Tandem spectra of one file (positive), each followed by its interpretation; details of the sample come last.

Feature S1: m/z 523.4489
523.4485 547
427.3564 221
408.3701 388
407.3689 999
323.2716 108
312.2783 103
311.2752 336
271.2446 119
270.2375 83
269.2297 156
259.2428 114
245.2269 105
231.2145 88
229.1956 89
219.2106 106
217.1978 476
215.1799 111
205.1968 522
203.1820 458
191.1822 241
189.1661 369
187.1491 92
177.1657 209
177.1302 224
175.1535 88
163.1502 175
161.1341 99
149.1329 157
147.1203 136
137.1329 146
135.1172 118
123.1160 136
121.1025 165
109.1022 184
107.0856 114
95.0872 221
C36H59O2+; most likely C36H58O2 as [M+H]+. No structure assigned. Class: Prenol lipids. RT = 19.0 min.
Peaks:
523.4485 precursor
427.3564 C29H47O2+ (C7H12 lost)
407.3689 C30H47+ (C6H12O2 lost)
323.2716 C24H35+
311.2752 C23H35+
271.2446 C20H31+
259.2428 C19H31+
245.2269 C18H29+
229.1956 C17H25+
219.2106 C16H27+
215.1799 C16H23+
205.1968 C15H25+
187.1491 C14H19+
149.1329 C11H17+
137.1329 C10H17+
135.1172 C10H15+
123.1160 C9H15+
121.1025 C9H13+
109.1022 C8H13+
107.0856 C8H11+
95.0872 C7H11+

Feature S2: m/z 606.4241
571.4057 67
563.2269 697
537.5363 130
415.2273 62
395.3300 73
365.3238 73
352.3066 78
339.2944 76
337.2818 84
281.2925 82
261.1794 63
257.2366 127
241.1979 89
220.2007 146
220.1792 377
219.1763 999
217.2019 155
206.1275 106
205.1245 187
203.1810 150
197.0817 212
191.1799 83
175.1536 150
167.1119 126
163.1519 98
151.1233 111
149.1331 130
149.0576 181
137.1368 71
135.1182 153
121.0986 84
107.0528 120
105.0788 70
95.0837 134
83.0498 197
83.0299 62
Small ions: 151.1233 C9H15N2+, 149.1331 C11H17+, 135.1182 C10H15+. Formula: undetermined. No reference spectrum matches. RT = 19.0 min

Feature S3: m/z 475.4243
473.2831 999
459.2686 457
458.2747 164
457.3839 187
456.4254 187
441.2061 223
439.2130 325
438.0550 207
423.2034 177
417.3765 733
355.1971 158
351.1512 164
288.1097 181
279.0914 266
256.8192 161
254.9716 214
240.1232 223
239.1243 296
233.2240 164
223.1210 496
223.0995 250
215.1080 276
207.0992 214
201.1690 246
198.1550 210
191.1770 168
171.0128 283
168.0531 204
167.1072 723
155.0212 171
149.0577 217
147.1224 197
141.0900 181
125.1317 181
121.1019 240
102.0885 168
Small ions: 125.1317 C9H17+, 121.1019 C9H13+. Formula: undetermined. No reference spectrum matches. RT = 19.1 min

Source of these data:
Acquired on: Maxis II q-TOF
Preparation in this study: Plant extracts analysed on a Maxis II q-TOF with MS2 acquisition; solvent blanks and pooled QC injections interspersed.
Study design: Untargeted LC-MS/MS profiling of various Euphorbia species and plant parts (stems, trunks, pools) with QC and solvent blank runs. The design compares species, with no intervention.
This injection: run type: pooled QC
Dataset: Various plant parts
Tags: Euphorbia, LC-MS
